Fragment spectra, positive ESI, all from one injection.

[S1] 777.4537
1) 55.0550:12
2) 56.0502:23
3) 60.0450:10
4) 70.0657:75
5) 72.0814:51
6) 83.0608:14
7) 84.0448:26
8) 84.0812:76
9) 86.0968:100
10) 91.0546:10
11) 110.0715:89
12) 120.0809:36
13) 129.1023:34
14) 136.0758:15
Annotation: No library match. No confident formula. Low-mass fragments fit 110.0715 C5H8N3+, 86.0968 C5H12N+, 84.0812 C5H10N+. Commonly read as 110.0715 (histidine immonium), 84.0812 (lysine or pipecolate immonium), though other structures fit. RT = 5.8 min

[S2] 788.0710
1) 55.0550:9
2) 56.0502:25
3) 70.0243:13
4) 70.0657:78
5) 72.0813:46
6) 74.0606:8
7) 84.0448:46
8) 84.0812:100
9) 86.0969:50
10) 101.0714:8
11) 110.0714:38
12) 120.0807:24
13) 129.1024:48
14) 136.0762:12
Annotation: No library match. No confident formula. Low-mass fragments fit 86.0969 C5H12N+, 84.0812 C5H10N+, 70.0657 C4H8N+. Commonly read as 86.0969 (leucine or isoleucine immonium), 84.0812 (lysine or pipecolate immonium), 70.0657 (proline immonium), though other structures fit. RT = 6.1 min

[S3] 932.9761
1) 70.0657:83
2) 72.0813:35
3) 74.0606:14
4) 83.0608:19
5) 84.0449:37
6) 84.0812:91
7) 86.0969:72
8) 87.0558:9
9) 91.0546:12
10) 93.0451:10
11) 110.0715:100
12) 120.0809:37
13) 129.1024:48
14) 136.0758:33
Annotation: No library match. No confident formula. Low-mass fragments fit 110.0715 C5H8N3+, 84.0812 C5H10N+, 70.0657 C4H8N+. Commonly read as 110.0715 (histidine immonium), 84.0812 (lysine or pipecolate immonium), 70.0657 (proline immonium), though other structures fit. RT = 6.1 min

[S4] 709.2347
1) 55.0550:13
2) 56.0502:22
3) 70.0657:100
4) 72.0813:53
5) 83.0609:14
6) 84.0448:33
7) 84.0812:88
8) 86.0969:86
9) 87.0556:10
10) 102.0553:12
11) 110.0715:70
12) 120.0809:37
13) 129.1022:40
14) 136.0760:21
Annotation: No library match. Ranked ion formulas (unconfirmed): C22H41N6O20+ (97% of fragment height). Low-mass fragments fit 86.0969 C5H12N+, 84.0812 C5H10N+, 70.0657 C4H8N+. Commonly read as 84.0812 (lysine or pipecolate immonium), 70.0657 (proline immonium), though other structures fit. RT = 5.8 min

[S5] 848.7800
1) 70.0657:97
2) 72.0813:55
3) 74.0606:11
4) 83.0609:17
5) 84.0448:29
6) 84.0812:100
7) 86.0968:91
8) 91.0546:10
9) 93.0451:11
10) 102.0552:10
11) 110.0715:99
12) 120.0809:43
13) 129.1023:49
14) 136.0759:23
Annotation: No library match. No confident formula. Low-mass fragments fit 110.0715 C5H8N3+, 84.0812 C5H10N+, 70.0657 C4H8N+. Commonly read as 110.0715 (histidine immonium), 84.0812 (lysine or pipecolate immonium), 70.0657 (proline immonium), though other structures fit. RT = 6.0 min

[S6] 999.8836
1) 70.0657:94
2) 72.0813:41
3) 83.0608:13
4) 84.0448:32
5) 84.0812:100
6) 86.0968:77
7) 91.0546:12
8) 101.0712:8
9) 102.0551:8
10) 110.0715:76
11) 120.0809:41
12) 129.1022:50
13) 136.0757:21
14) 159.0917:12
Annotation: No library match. No confident formula. Low-mass fragments fit 86.0968 C5H12N+, 84.0812 C5H10N+, 70.0657 C4H8N+. Commonly read as 84.0812 (lysine or pipecolate immonium), 70.0657 (proline immonium), though other structures fit. RT = 5.9 min

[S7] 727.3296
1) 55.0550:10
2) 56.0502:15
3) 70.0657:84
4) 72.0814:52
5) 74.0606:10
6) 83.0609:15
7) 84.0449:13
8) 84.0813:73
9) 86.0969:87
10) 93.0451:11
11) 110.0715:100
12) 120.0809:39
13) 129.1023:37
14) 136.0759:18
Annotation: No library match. No confident formula. Low-mass fragments fit 110.0715 C5H8N3+, 86.0969 C5H12N+, 70.0657 C4H8N+. Commonly read as 110.0715 (histidine immonium), 86.0969 (leucine or isoleucine immonium), 70.0657 (proline immonium), though other structures fit. RT = 6.0 min

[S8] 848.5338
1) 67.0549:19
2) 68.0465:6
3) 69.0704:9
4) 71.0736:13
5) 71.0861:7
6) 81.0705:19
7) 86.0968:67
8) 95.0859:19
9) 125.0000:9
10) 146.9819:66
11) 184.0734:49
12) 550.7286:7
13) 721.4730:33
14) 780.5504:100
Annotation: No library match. No confident formula. Low-mass fragments fit 95.0859 C7H11+, 86.0968 C5H12N+, 67.0549 C5H7+. RT = 4.2 min

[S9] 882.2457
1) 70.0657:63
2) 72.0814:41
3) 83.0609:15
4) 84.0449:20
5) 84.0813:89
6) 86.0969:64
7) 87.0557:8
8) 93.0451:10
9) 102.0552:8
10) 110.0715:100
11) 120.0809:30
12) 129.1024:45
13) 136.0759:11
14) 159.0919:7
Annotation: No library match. No confident formula. Low-mass fragments fit 110.0715 C5H8N3+, 86.0969 C5H12N+, 84.0813 C5H10N+. Commonly read as 110.0715 (histidine immonium), 86.0969 (leucine or isoleucine immonium), 84.0813 (lysine or pipecolate immonium), though other structures fit. RT = 6.1 min

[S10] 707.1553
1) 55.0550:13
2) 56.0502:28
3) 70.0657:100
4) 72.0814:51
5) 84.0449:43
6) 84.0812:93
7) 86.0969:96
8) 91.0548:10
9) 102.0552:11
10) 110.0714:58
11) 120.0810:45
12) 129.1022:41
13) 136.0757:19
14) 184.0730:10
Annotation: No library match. No confident formula. Low-mass fragments fit 86.0969 C5H12N+, 84.0812 C5H10N+, 70.0657 C4H8N+. Commonly read as 84.0812 (lysine or pipecolate immonium), 70.0657 (proline immonium), though other structures fit. RT = 5.8 min

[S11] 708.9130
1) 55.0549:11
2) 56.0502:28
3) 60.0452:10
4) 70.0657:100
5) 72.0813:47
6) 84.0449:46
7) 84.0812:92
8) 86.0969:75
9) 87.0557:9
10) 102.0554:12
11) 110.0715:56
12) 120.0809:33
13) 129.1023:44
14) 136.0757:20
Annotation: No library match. No confident formula. Low-mass fragments fit 86.0969 C5H12N+, 84.0812 C5H10N+, 70.0657 C4H8N+. Commonly read as 86.0969 (leucine or isoleucine immonium), 84.0812 (lysine or pipecolate immonium), 70.0657 (proline immonium), though other structures fit. RT = 6.0 min

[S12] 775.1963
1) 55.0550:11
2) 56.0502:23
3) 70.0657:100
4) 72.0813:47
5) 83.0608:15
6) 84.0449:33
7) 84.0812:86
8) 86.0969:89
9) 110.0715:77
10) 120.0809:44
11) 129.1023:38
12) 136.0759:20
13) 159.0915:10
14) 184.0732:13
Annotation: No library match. No confident formula. Low-mass fragments fit 86.0969 C5H12N+, 84.0812 C5H10N+, 70.0657 C4H8N+. Commonly read as 84.0812 (lysine or pipecolate immonium), 70.0657 (proline immonium), though other structures fit. RT = 5.8 min

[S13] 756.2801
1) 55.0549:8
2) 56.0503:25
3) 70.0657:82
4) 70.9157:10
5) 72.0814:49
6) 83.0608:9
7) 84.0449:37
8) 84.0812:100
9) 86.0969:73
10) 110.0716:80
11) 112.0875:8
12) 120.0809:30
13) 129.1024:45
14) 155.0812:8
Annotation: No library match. No confident formula. Low-mass fragments fit 110.0716 C5H8N3+, 84.0812 C5H10N+, 70.0657 C4H8N+. Commonly read as 110.0716 (histidine immonium), 84.0812 (lysine or pipecolate immonium), 70.0657 (proline immonium), though other structures fit. RT = 6.2 min

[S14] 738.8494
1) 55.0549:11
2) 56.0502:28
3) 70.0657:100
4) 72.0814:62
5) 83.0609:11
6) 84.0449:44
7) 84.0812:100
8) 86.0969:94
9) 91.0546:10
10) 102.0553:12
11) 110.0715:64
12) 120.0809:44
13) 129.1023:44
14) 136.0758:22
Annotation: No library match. No confident formula. Low-mass fragments fit 86.0969 C5H12N+, 84.0812 C5H10N+, 70.0657 C4H8N+. Commonly read as 84.0812 (lysine or pipecolate immonium), 70.0657 (proline immonium), though other structures fit. RT = 5.8 min

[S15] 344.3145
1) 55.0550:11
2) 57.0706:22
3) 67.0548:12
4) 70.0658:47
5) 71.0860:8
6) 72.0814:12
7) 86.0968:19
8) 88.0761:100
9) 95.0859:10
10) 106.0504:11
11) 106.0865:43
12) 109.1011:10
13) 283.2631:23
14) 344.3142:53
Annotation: Tentatively N,N-bis(2-hydroxyethyl)hexadecanamide, CCCCCCCCCCCCCCCC(=O)N(CCO)CCO or a related isomer (C20H41NO3, [M+H]+). Confidence 0.60. RT = 2.9 min.
Structure candidates for C20H41NO3 [M+H]+, most likely first: N,N-bis(2-hydroxyethyl)hexadecanamide, CCCCCCCCCCCCCCCC(=O)N(CCO)CCO (60%) | 2-(2-hydroxyethylamino)ethyl hexadecanoate, CCCCCCCCCCCCCCCC(=O)OCCNCCO (in silico) (4%) | something else (36%)

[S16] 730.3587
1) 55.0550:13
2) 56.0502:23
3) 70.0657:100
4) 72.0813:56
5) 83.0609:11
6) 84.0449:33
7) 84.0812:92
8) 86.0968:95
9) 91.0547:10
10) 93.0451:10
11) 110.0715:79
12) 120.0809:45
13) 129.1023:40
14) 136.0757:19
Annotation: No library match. No confident formula. Low-mass fragments fit 86.0968 C5H12N+, 84.0812 C5H10N+, 70.0657 C4H8N+. Commonly read as 84.0812 (lysine or pipecolate immonium), 70.0657 (proline immonium), though other structures fit. RT = 5.8 min

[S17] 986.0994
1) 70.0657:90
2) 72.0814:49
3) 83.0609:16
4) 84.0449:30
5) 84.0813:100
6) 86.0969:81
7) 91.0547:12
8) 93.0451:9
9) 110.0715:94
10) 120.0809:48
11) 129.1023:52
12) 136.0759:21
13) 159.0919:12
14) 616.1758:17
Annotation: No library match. No confident formula. Low-mass fragments fit 110.0715 C5H8N3+, 84.0813 C5H10N+, 70.0657 C4H8N+. Commonly read as 110.0715 (histidine immonium), 84.0813 (lysine or pipecolate immonium), 70.0657 (proline immonium), though other structures fit. RT = 2.8 min

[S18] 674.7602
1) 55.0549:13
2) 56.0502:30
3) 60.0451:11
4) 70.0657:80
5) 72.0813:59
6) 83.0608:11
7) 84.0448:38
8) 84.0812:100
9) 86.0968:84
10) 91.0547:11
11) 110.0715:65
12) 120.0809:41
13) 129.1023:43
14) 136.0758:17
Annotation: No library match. No confident formula. Low-mass fragments fit 86.0968 C5H12N+, 84.0812 C5H10N+, 70.0657 C4H8N+. Commonly read as 84.0812 (lysine or pipecolate immonium), 70.0657 (proline immonium), though other structures fit. RT = 6.0 min

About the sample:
Acquired on: Q Exactive Plus
Preparation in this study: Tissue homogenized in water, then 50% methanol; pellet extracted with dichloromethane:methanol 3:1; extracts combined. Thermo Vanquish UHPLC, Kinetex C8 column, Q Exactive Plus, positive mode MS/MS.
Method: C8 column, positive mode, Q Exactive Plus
Run type: pooled QC
Project: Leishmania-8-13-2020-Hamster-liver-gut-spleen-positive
